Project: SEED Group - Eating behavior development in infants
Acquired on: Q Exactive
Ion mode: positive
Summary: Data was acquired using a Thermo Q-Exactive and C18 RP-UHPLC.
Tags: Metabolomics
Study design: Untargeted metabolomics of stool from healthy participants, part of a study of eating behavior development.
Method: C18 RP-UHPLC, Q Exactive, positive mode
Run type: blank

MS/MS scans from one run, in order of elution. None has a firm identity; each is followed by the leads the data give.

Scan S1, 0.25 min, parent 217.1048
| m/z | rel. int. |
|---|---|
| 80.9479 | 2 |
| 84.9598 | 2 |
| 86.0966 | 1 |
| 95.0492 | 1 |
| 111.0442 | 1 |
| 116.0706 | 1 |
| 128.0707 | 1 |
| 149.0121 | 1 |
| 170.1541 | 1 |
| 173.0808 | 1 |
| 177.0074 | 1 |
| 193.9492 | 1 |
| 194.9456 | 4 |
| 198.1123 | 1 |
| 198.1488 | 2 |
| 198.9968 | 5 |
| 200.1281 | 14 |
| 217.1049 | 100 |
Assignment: Likely inorganic or metal-containing ion. A better scan would help confirm this.

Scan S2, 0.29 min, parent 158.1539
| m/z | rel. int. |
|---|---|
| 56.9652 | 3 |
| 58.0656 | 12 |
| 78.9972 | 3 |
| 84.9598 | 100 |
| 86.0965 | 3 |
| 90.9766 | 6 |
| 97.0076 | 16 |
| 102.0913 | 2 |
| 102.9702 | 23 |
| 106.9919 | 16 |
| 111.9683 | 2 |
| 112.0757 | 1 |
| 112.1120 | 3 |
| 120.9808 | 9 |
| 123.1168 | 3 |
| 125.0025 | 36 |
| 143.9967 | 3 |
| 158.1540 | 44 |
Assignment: Ion formula probably C9H20NO+. Much of the strong signal is not assigned to this ion.

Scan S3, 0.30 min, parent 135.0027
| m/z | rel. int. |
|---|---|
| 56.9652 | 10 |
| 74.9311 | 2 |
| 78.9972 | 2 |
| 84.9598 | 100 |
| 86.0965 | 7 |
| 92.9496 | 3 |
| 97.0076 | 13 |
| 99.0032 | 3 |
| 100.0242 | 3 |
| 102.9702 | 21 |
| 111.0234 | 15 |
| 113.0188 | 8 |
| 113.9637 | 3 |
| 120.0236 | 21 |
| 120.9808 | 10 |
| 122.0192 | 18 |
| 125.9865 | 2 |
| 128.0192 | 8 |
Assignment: Ion formula probably C2H3N2O5+. Possibly formed in the source. Much of the strong signal is not assigned to this ion.

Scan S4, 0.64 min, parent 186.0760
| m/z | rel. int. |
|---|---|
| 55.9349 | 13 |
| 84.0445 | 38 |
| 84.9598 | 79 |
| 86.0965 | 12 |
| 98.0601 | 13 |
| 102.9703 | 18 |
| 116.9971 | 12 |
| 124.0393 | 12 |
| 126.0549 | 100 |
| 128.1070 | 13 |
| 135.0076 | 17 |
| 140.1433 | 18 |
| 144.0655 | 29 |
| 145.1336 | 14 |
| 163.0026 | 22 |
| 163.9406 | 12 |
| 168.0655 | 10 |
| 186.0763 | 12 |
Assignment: Composition C8H12NO4+; not identified further.

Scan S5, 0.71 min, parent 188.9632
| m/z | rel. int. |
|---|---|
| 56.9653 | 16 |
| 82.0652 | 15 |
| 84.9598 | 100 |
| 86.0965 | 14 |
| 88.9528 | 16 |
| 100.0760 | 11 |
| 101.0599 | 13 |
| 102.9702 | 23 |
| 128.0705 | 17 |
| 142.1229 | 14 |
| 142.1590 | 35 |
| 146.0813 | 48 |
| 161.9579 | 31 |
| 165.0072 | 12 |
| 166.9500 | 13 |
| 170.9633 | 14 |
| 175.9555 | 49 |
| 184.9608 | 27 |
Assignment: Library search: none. No confident formula.

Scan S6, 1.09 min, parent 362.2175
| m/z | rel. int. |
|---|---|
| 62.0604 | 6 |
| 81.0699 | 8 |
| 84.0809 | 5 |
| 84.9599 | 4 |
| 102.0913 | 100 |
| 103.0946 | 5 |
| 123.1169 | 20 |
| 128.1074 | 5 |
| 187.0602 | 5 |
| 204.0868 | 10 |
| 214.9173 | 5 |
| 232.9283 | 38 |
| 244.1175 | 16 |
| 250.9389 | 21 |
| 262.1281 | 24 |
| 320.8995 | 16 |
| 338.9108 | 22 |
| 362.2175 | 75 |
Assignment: Ion C17H32NO7+, likely [M+H]+ of C17H31NO7; structure open.
Fragment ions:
62.0604 C2H8NO+
81.0699 C6H9+
84.0809 C5H10N+
102.0913 C5H12NO+
123.1169 C9H15+
128.1074 C7H14NO+
187.0602 C8H11O5+ (loss of C9H21NO2)
204.0868 C8H14NO5+ (loss of C9H18O2)
244.1175 C11H18NO5+ (loss of C6H14O2)
262.1281 C11H20NO6+ (loss of C6H12O)
362.2175 C17H32NO7+ (precursor)

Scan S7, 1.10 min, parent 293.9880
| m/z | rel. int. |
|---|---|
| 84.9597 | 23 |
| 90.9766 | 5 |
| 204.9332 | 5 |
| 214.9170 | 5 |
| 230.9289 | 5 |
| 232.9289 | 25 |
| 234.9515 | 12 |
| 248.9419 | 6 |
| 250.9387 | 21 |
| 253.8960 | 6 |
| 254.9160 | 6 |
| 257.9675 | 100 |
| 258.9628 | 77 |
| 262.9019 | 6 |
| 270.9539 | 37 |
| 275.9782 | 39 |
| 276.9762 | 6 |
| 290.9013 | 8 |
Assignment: Likely inorganic or metal-containing ion.

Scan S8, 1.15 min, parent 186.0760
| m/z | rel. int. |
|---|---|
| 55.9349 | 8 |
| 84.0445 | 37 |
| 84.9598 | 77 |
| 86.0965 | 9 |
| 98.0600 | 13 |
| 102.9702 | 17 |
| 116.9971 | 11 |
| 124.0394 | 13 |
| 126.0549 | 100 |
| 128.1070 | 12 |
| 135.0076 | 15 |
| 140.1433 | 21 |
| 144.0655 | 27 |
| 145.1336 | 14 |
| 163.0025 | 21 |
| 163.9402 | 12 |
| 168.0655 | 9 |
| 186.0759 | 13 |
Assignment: Composition C8H12NO4+; not identified further.

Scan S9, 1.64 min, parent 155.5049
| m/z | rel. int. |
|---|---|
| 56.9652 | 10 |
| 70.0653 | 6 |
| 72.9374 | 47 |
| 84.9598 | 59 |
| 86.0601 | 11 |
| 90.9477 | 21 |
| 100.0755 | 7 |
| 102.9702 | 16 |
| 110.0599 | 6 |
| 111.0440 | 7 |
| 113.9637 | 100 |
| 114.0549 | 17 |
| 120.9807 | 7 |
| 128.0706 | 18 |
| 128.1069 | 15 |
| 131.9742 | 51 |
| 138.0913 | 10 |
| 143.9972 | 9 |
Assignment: Likely inorganic or metal-containing ion.

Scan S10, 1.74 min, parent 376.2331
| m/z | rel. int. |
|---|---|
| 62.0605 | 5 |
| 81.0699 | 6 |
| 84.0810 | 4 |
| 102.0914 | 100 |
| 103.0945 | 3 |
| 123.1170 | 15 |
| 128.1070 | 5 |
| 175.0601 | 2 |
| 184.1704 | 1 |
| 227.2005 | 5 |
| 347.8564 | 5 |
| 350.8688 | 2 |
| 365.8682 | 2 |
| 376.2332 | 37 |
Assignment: Ion formula probably C18H34NO7+.
Fragment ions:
62.0605 C2H8NO+
81.0699 C6H9+
102.0914 C5H12NO+
123.1170 C9H15+
128.1070 C7H14NO+
227.2005 C14H27O2+ (loss of C4H7NO5)
376.2332 C18H34NO7+ (precursor)

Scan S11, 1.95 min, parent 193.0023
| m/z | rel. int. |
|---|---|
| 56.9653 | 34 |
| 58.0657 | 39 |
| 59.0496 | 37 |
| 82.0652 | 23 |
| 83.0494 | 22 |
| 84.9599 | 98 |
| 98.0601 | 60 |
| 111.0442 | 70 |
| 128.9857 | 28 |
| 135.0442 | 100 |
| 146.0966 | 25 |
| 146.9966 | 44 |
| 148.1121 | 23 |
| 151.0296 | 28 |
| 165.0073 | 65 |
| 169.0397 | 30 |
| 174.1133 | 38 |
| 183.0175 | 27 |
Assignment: Reads as calcium adduct ion (CaC4H9O6+).

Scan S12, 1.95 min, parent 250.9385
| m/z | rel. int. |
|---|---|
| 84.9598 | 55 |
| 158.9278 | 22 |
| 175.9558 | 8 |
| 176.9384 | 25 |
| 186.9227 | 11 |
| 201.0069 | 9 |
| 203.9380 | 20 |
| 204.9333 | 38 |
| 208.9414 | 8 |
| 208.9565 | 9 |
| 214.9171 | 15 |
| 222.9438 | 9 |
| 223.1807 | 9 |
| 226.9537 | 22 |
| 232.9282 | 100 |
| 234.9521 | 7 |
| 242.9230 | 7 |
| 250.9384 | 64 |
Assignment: Likely inorganic or metal-containing ion.

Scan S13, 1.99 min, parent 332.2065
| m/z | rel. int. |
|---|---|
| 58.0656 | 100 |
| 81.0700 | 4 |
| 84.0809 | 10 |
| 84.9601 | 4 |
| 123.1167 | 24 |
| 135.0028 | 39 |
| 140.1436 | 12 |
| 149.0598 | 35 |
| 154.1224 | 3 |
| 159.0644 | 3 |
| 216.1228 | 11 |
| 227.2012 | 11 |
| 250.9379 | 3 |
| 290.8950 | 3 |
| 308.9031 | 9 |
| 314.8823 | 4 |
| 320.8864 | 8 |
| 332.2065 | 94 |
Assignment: Ion formula probably C16H30NO6+. This ion alone may not settle the call.
Fragment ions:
58.0656 C3H8N+
81.0700 C6H9+
84.0809 C5H10N+
123.1167 C9H15+
140.1436 C9H18N+ (loss of C7H12O6)
149.0598 C9H9O2+ (loss of C7H21NO4)
216.1228 C10H18NO4+ (loss of C6H12O2)
227.2012 C14H27O2+ (loss of C2H3NO4)
332.2065 C16H30NO6+ (precursor)

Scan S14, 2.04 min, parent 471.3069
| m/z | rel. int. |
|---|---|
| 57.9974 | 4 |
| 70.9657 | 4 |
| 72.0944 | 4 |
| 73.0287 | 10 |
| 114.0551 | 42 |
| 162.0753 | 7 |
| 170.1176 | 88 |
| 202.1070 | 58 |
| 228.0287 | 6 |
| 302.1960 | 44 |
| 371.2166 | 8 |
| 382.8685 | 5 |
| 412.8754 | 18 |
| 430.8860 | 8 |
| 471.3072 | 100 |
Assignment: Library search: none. Candidate ion formulas, none certain: C24H43N2O7+ (73% of fragment height). Small ions: 114.0551 C5H8NO2+, 73.0287 C3H5O2+.

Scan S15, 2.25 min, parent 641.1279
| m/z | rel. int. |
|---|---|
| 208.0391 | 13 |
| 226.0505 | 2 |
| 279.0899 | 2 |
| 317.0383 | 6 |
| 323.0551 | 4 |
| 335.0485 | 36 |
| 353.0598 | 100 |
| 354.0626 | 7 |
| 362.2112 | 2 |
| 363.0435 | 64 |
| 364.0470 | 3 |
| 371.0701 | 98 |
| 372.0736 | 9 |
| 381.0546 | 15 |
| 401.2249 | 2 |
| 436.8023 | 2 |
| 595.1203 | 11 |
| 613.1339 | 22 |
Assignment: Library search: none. Candidate ion formulas, none certain: C26H29N2O15S+ (96% of fragment height). Losses from the precursor: CO to 613.1339.
